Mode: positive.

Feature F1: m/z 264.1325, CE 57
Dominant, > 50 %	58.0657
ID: [M+Na]+ of C11H19N3O3; a weak lead is CC(C)CC1NC(=O)C(CCC(N)=O)NC1=O or something close to it. Class: Carboxylic acids and derivatives. Another ion of the same compound would help confirm this. The spectrum may be mixed. RT 0.9 min.
Peaks: m/z 58.0657 C3H8N+

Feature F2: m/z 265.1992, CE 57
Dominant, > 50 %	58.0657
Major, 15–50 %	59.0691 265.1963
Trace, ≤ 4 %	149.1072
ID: Ion formula C16H26NO2+; adduct and structure open. The selected precursor is its M+1 isotope peak. RT 1.0 min.

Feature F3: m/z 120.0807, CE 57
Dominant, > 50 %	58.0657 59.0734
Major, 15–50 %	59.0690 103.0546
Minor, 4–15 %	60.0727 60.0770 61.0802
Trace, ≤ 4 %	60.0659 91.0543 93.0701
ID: Ion formula C8H10N+; adduct and structure open. May be an in-source fragment. The spectrum may be mixed. RT 2.4 min.

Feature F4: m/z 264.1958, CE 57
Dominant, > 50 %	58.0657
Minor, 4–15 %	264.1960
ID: Ion formula C16H26NO2+; adduct and structure open. A better scan would help confirm this. RT 0.8 min.
Ranked candidates for C16H25NO2 [M+H]+: 0.25 Tramadol, COc1cccc(C2(O)CCCCC2CN(C)C)c1; 0.75 other
Peaks: m/z 58.0657 C3H8N+; m/z 264.1960 C16H26NO2+ precursor

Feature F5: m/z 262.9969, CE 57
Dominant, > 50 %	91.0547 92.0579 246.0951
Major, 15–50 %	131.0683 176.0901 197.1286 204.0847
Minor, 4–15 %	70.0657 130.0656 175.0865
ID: Unassigned. RT 0.9 min.

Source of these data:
Instrument: Thermo Q Exactive HF hybrid Orbitrap
Treatment: Tramadolhydrochloride
Dose: 20 µM
Medium: Brain Heart Infusion
Run type: medium control
Material: bacterial growth medium
Sample: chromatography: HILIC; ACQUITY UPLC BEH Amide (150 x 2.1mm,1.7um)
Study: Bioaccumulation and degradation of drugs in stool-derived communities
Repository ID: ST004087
